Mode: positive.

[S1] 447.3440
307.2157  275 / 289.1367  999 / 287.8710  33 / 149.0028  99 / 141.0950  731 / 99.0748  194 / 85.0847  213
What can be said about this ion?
Tentative composition C28H47O4+. Some main peaks are unassigned, so the spectrum may be mixed. It comes off at 2841 s.

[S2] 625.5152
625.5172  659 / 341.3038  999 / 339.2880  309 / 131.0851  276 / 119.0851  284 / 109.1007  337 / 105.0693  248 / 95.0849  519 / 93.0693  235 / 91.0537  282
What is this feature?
Tentative composition C41H69O4+. It comes off at 2842 s.
Fragment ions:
- m/z 91.0537 C7H7+
- m/z 93.0693 C7H9+
- m/z 95.0849 C7H11+
- m/z 105.0693 C8H9+
- m/z 109.1007 C8H13+
- m/z 119.0851 C9H11+
- m/z 131.0851 C10H11+
- m/z 339.2880 C21H39O3+
- m/z 341.3038 C21H41O3+
- m/z 625.5172 C41H69O4+ precursor

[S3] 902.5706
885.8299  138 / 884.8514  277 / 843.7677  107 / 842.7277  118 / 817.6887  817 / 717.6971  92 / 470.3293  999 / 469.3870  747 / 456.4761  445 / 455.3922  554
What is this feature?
Tentative composition C47H85NO13P+. This scan alone may not settle the call. (p = 0.72). It comes off at 2845 s.
Fragment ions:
- m/z 456.4761 C29H62NO2+
- m/z 469.3870 C28H53O5+

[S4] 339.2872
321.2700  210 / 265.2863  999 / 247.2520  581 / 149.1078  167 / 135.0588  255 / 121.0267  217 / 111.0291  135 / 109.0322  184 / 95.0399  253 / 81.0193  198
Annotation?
Tentative composition C21H39O3+. May be an in-source fragment. Some main peaks are unassigned, so the spectrum may be mixed. It comes off at 2846 s.

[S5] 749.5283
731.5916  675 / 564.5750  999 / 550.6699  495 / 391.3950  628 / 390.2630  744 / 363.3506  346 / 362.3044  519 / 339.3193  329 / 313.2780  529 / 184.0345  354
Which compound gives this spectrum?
Tentative composition C40H78O10P+. This scan alone may not settle the call. It comes off at 2847 s.

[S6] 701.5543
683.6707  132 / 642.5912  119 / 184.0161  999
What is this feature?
Likely formula C39H77N2O6P ([M+H]+, ion C39H78N2O6P+). This scan alone may not settle the call. (p = 0.77). It comes off at 2850 s.
Fragment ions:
- m/z 184.0161 C7H7NO3P+

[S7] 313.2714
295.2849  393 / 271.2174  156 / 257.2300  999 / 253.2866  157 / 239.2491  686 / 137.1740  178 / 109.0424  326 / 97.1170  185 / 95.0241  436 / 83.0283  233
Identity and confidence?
The ion is C19H37O3+. This scan alone may not settle the call. Some main peaks are unassigned, so the spectrum may be mixed. It comes off at 2851 s.

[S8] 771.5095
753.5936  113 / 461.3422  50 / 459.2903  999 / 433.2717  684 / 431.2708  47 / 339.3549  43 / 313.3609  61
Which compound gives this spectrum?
Tentative composition C40H77NaO10P+. This scan alone may not settle the call. It comes off at 2853 s.

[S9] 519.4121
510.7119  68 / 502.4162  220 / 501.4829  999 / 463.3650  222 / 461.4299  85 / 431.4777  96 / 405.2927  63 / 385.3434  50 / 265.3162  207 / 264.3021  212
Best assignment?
Tentative composition C31H55N2O4+. This scan alone may not settle the call. It comes off at 2854 s.

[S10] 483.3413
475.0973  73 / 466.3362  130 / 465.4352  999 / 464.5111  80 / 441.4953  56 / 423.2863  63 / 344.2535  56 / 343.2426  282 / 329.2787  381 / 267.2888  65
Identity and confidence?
The ion is C29H48NaO4+. This scan alone may not settle the call. It comes off at 2859 s.

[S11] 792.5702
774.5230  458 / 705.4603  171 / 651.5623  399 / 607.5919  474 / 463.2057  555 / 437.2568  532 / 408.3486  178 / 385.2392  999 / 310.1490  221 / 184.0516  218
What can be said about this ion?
Tentative composition C42H83NO10P+. It comes off at 2863 s.

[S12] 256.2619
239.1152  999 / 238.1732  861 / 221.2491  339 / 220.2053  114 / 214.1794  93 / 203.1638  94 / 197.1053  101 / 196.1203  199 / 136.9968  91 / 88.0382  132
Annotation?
Tentative composition C16H34NO+. Some main peaks are unassigned, so the spectrum may be mixed. It comes off at 2864 s.

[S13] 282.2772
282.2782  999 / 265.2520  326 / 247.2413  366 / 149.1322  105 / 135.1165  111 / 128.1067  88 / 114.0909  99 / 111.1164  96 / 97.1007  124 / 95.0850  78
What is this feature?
Tentatively the lipid FA 18:1 amide (C18H35NO, [M+H]+). (p = 0.61). It comes off at 2865 s.
Fragment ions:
- m/z 95.0850 C7H11+
- m/z 97.1007 C7H13+
- m/z 111.1164 C8H15+
- m/z 114.0909 C6H12NO+
- m/z 128.1067 C7H14NO+
- m/z 135.1165 C10H15+
- m/z 149.1322 C11H17+
- m/z 247.2413 C18H31+ (H2O + NH3 lost)
- m/z 265.2520 C18H33O+ (NH3 lost)
- m/z 282.2782 C18H36NO+ precursor

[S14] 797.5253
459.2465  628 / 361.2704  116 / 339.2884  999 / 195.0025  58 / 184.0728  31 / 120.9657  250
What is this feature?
Tentative composition C42H79NaO10P+. It comes off at 2871 s.
Fragment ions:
- m/z 195.0025 C3H9NaO6P+
- m/z 339.2884 C21H39O3+
- m/z 361.2704 C21H38NaO3+
- m/z 459.2465 C21H41NaO7P+

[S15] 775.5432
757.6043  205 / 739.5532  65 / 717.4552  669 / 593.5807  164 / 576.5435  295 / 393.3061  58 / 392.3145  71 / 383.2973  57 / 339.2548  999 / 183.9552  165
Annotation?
Tentative composition C42H80O10P+. This scan alone may not settle the call. It comes off at 2876 s.

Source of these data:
Organism: Homo sapiens
MS platform: LTQ Orbitrap Velos
Preparation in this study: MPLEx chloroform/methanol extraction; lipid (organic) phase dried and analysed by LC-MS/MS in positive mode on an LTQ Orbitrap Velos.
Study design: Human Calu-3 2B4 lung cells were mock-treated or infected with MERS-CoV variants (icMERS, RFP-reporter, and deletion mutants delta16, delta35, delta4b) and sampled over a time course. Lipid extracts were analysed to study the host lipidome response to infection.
This injection: method: lipidomics, positive mode; treatment: MERS-CoV delta16 mutant infection; time: 3 hours; material: Calu-3 2B4 cells
Project: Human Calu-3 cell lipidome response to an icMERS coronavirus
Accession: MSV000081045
